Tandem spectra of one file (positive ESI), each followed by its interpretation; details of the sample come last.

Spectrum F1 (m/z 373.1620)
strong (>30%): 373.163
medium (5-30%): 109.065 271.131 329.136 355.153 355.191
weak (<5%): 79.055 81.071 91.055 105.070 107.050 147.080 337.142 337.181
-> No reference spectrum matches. Candidate ion formulas, none certain: C14H30O9P+ (76% of fragment height); C19H26NaO6+ (76% of fragment height). Top candidate: [M+H]+ of C14H29O9P. Under C14H30O9P+: assigned ions: 355.153 C14H28O8P+, 337.142 C14H26O7P+, 329.136 C12H26O8P+, 271.131 C10H24O6P+, 147.080 C10H11O+, 109.065 C7H9O+, 107.050 C7H7O+, 105.070 C8H9+, 91.055 C7H7+, 81.071 C6H9+, 79.055 C6H7+. Losses from the precursor: H2O to 355.153, 2 H2O to 337.142. tR 413 s.

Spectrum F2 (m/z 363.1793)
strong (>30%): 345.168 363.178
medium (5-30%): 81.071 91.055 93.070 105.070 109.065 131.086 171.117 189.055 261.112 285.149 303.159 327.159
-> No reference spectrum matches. No confident formula. Losses from the precursor: H2O to 345.168, 2 H2O to 327.159, C2H4O2 to 303.159. Low-mass fragments fit 171.117 C13H15+, 131.086 C10H11+, 109.065 C7H9O+, 105.070 C8H9+, 93.070 C7H9+, 91.055 C7H7+. Possible markers: 91.055 (benzyl or tropylium). tR 416 s.

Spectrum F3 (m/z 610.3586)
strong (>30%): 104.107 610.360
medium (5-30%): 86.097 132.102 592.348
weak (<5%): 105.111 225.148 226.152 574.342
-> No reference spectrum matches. Candidate ion formulas, none certain: C32H52NO10+ (72% of fragment height). Under C32H52NO10+: peaks explained: 592.348 C32H50NO9+, 132.102 C6H14NO2+, 104.107 C5H14NO+, 86.097 C5H12N+. tR 424 s.

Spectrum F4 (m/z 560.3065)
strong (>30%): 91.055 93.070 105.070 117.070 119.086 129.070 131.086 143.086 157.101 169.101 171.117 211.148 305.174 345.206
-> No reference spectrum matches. Candidate ion formulas, none certain: C27H46NO11+ (91% of fragment height). Under C27H46NO11+: main product ions: 305.174 C18H25O4+, 211.148 C16H19+, 171.117 C13H15+, 169.101 C13H13+, 157.101 C12H13+, 143.086 C11H11+, 131.086 C10H11+, 129.070 C10H9+, 119.086 C9H11+, 117.070 C9H9+, 105.070 C8H9+, 93.070 C7H9+, 91.055 C7H7+. tR 425 s.

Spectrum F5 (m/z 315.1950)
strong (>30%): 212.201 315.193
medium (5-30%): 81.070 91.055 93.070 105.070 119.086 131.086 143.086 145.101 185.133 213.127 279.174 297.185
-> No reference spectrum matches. No confident formula. Losses from the precursor: H2O to 297.185, 2 H2O to 279.174. Low-mass fragments fit 145.101 C11H13+, 143.086 C11H11+, 131.086 C10H11+, 119.086 C9H11+, 105.070 C8H9+, 93.070 C7H9+, 91.055 C7H7+. Possible markers: 91.055 (benzyl or tropylium). tR 432 s.

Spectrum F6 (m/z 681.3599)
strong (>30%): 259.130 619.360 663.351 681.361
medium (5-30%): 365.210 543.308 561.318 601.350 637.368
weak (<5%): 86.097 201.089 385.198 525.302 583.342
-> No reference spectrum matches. No confident formula. Losses from the precursor: H2O to 663.351. tR 434 s.

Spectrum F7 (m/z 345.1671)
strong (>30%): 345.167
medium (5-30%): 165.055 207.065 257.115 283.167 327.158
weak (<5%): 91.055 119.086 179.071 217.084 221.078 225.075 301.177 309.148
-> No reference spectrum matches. Candidate ion formulas, none certain: C18H26NaO5+ (91% of fragment height). Losses from the precursor: H2O to 327.158, CO2 to 301.177. Low-mass fragments fit 119.086 C9H11+, 91.055 C7H7+. Possible markers: 91.055 (benzyl or tropylium). tR 434 s.

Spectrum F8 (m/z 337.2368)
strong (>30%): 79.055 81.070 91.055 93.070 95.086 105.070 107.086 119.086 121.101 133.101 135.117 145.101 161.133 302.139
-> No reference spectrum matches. No confident formula. Low-mass fragments fit 161.133 C12H17+, 145.101 C11H13+, 135.117 C10H15+, 133.101 C10H13+, 121.101 C9H13+, 119.086 C9H11+, 107.086 C8H11+, 105.070 C8H9+, 95.086 C7H11+, 93.070 C7H9+, 91.055 C7H7+. Possible markers: 91.055 (benzyl or tropylium). tR 437 s.

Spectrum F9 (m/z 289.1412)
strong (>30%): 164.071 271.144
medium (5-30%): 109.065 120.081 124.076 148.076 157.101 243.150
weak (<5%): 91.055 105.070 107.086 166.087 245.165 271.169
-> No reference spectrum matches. No confident formula. Low-mass fragments fit 124.076 C7H10NO+, 120.081 C8H10N+, 109.065 C7H9O+. Possible markers: 120.081 (phenylalanine immonium). tR 441 s.

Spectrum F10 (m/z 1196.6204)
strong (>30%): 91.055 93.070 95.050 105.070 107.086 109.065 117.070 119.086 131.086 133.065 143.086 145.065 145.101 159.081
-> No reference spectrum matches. No confident formula. Low-mass fragments fit 145.101 C11H13+, 143.086 C11H11+, 131.086 C10H11+, 119.086 C9H11+, 117.070 C9H9+, 109.065 C7H9O+, 107.086 C8H11+, 105.070 C8H9+, 95.050 C6H7O+, 93.070 C7H9+, 91.055 C7H7+. Possible markers: 91.055 (benzyl or tropylium). tR 442 s.

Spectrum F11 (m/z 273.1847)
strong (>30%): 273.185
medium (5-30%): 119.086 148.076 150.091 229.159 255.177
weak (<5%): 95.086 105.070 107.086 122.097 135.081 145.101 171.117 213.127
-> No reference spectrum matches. No confident formula. Low-mass fragments fit 171.117 C13H15+, 145.101 C11H13+, 135.081 C9H11O+, 122.097 C8H12N+, 119.086 C9H11+, 107.086 C8H11+, 105.070 C8H9+, 95.086 C7H11+. tR 446 s.

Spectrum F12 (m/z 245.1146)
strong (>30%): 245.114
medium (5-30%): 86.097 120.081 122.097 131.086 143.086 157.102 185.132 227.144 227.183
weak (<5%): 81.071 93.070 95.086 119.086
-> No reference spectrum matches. No confident formula. Low-mass fragments fit 131.086 C10H11+, 122.097 C8H12N+, 120.081 C8H10N+, 119.086 C9H11+, 93.070 C7H9+. Possible markers: 120.081 (phenylalanine immonium). tR 447 s.

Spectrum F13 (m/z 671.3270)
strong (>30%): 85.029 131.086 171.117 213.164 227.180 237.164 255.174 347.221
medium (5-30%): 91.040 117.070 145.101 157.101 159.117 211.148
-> Best ion formula, uncertain: C33H51O14+. tR 452 s.
Fragment ions: 85.029 C4H5O2+ | 91.040 C3H7O3+ | 117.070 C9H9+ | 131.086 C10H11+ | 145.101 C11H13+ | 157.101 C12H13+ | 159.117 C12H15+ | 171.117 C13H15+ | 211.148 C16H19+ | 213.164 C16H21+ | 227.180 C17H23+ | 237.164 C18H21+ | 255.174 C18H23O+ | 347.221 C21H31O4+

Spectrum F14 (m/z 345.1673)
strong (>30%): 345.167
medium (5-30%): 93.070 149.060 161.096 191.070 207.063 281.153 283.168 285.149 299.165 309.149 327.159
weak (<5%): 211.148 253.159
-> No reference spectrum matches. No confident formula. Low-mass fragments fit 93.070 C7H9+. tR 459 s.

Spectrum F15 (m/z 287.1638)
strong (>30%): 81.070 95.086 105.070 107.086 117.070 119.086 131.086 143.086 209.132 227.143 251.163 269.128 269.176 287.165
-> Ion formula C18H23O3+; adduct and structure open. tR 459 s.
Fragment ions: 81.070 C6H9+ | 95.086 C7H11+ | 105.070 C8H9+ | 107.086 C8H11+ | 117.070 C9H9+ | 119.086 C9H11+ | 131.086 C10H11+ | 143.086 C11H11+ | 209.132 C16H17+ (C2H6O3 lost) | 227.143 C16H19O+ (C2H4O2 lost) | 287.165 C18H23O3+ (precursor)

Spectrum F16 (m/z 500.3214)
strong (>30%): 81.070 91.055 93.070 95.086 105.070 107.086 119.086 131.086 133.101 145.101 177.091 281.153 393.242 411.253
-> Best ion formula, uncertain: C26H46NO8+. tR 460 s.
Fragment ions: 81.070 C6H9+ | 91.055 C7H7+ | 93.070 C7H9+ | 95.086 C7H11+ | 105.070 C8H9+ | 107.086 C8H11+ | 119.086 C9H11+ | 131.086 C10H11+ | 133.101 C10H13+ | 145.101 C11H13+ | 177.091 C11H13O2+ | 411.253 C26H35O4+ (H11NO4 lost)

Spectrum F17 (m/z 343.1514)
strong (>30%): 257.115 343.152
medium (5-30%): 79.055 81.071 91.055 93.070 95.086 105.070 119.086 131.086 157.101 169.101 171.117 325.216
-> Likely formula C18H24O5 ([M+Na]+, ion C18H24NaO5+). tR 472 s.
Fragment ions: 79.055 C6H7+ | 81.071 C6H9+ | 91.055 C7H7+ | 93.070 C7H9+ | 95.086 C7H11+ | 105.070 C8H9+ | 119.086 C9H11+ | 131.086 C10H11+ | 157.101 C12H13+ | 169.101 C13H13+ | 171.117 C13H15+ | 257.115 C14H18NaO3+ (C4H6O2 lost) | 343.152 C18H24NaO5+ (precursor)

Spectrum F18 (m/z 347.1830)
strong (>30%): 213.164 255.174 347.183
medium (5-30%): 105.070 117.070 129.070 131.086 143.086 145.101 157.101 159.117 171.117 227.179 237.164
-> Likely formula C18H28O5 ([M+Na]+, ion C18H28NaO5+). tR 476 s.
Fragment ions: 105.070 C8H9+ | 117.070 C9H9+ | 129.070 C10H9+ | 131.086 C10H11+ | 143.086 C11H11+ | 145.101 C11H13+ | 157.101 C12H13+ | 159.117 C12H15+ | 171.117 C13H15+ | 213.164 C16H21+ | 227.179 C17H23+ | 255.174 C18H23O+ (H5NaO4 lost) | 347.183 C18H28NaO5+ (precursor)

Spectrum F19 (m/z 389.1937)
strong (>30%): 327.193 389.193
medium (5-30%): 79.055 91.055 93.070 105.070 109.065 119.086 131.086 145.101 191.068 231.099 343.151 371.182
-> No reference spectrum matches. Candidate ion formulas, none certain: C15H34O9P+ (91% of fragment height); C20H30NaO6+ (96% of fragment height). Losses from the precursor: C2H6O to 343.151. Low-mass fragments fit 145.101 C11H13+, 131.086 C10H11+, 119.086 C9H11+, 105.070 C8H9+, 93.070 C7H9+, 91.055 C7H7+, 79.055 C6H7+. tR 485 s.

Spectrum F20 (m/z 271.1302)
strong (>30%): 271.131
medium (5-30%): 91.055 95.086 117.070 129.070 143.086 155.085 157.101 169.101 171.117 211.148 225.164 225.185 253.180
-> Likely formula C15H20O3 ([M+Na]+, ion C15H20NaO3+). tR 508 s.
Fragment ions: 91.055 C7H7+ | 95.086 C7H11+ | 117.070 C9H9+ | 129.070 C10H9+ | 143.086 C11H11+ | 155.085 C12H11+ | 157.101 C12H13+ | 169.101 C13H13+ | 171.117 C13H15+ | 271.131 C15H20NaO3+ (precursor)

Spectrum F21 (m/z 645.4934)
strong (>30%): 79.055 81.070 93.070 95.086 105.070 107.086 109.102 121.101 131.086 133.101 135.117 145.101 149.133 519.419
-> Best ion formula, uncertain: C36H69O9+. Another ion of the same compound would help confirm this. tR 517 s.
Fragment ions: 79.055 C6H7+ | 81.070 C6H9+ | 93.070 C7H9+ | 95.086 C7H11+ | 105.070 C8H9+ | 107.086 C8H11+ | 109.102 C8H13+ | 121.101 C9H13+ | 131.086 C10H11+ | 133.101 C10H13+ | 135.117 C10H15+ | 145.101 C11H13+ | 149.133 C11H17+

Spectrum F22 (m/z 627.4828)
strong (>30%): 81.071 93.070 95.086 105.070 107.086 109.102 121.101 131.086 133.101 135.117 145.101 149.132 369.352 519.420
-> Likely formula C36H66O8 ([M+H]+, ion C36H67O8+). tR 517 s.
Fragment ions: 81.071 C6H9+ | 93.070 C7H9+ | 95.086 C7H11+ | 105.070 C8H9+ | 107.086 C8H11+ | 109.102 C8H13+ | 121.101 C9H13+ | 131.086 C10H11+ | 133.101 C10H13+ | 135.117 C10H15+ | 145.101 C11H13+ | 149.132 C11H17+

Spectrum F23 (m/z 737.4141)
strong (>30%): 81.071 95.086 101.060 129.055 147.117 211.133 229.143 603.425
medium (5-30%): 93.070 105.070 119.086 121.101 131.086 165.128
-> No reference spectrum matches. No confident formula. Low-mass fragments fit 165.128 C11H17O+, 147.117 C11H15+, 131.086 C10H11+, 129.055 C6H9O3+, 121.101 C9H13+, 119.086 C9H11+, 105.070 C8H9+, 101.060 C5H9O2+, 95.086 C7H11+. tR 523 s.

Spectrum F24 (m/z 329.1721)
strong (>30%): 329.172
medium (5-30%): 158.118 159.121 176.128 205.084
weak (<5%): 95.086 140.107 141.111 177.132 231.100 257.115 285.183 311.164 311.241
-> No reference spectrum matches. No confident formula. Losses from the precursor: CO2 to 285.183. Low-mass fragments fit 158.118 C8H16NO2+, 140.107 C8H14NO+, 95.086 C7H11+. tR 526 s.

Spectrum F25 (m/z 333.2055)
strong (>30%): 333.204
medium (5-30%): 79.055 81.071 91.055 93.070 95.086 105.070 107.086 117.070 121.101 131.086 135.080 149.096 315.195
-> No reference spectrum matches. No confident formula. Losses from the precursor: H2O to 315.195. Low-mass fragments fit 149.096 C10H13O+, 135.080 C9H11O+, 131.086 C10H11+, 121.101 C9H13+, 117.070 C9H9+, 107.086 C8H11+, 105.070 C8H9+, 95.086 C7H11+, 93.070 C7H9+, 91.055 C7H7+. Possible markers: 91.055 (benzyl or tropylium). tR 530 s.

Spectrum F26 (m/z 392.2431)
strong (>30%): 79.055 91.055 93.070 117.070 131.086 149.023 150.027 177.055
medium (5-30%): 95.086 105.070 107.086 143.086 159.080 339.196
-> Likely formula C22H30O5 ([M+NH4]+, ion C22H34NO5+). tR 537 s.
Fragment ions: 79.055 C6H7+ | 91.055 C7H7+ | 93.070 C7H9+ | 95.086 C7H11+ | 105.070 C8H9+ | 107.086 C8H11+ | 117.070 C9H9+ | 131.086 C10H11+ | 143.086 C11H11+ | 149.023 C8H5O3+ | 159.080 C11H11O+ | 177.055 C10H9O3+ | 339.196 C22H27O3+ (2 H2O + NH3 lost)

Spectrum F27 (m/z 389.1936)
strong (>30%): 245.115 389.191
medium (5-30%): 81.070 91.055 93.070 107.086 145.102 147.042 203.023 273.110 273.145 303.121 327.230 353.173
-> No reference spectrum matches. Candidate ion formulas, none certain: C15H34O9P+ (70% of fragment height); C20H30NaO6+ (75% of fragment height). Top candidate: [M+H]+ of C15H33O9P. Under C15H34O9P+: fragment formulas: 353.173 C15H30O7P+, 303.121 C10H24O8P+, 273.110 C9H22O7P+, 245.115 C8H22O6P+, 145.102 C11H13+, 107.086 C8H11+, 93.070 C7H9+, 91.055 C7H7+, 81.070 C6H9+. Losses from the precursor: 2 H2O to 353.173. tR 541 s.

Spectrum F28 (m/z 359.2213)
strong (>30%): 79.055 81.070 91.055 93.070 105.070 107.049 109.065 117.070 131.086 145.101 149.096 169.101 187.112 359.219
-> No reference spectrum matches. No confident formula. Low-mass fragments fit 169.101 C13H13+, 149.096 C10H13O+, 145.101 C11H13+, 131.086 C10H11+, 117.070 C9H9+, 109.065 C7H9O+, 107.049 C7H7O+, 105.070 C8H9+, 93.070 C7H9+, 91.055 C7H7+. Possible markers: 91.055 (benzyl or tropylium). tR 551 s.

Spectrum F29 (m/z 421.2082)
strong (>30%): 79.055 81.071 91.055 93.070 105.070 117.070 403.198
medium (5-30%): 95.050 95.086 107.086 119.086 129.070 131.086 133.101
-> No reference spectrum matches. No confident formula. Losses from the precursor: H2O to 403.198. Low-mass fragments fit 133.101 C10H13+, 131.086 C10H11+, 129.070 C10H9+, 119.086 C9H11+, 117.070 C9H9+, 107.086 C8H11+, 105.070 C8H9+, 95.086 C7H11+, 95.050 C6H7O+, 93.070 C7H9+, 91.055 C7H7+. Possible markers: 91.055 (benzyl or tropylium). tR 555 s.

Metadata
Source given for the study: Lingulodinium
MS platform: Q Exactive
Study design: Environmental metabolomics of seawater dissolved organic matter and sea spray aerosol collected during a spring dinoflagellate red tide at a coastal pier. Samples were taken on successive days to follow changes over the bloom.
Setting: coastal pier, red tide bloom
Method: positive mode
Material: seawater dissolved organic matter (PPL extracted)
Project: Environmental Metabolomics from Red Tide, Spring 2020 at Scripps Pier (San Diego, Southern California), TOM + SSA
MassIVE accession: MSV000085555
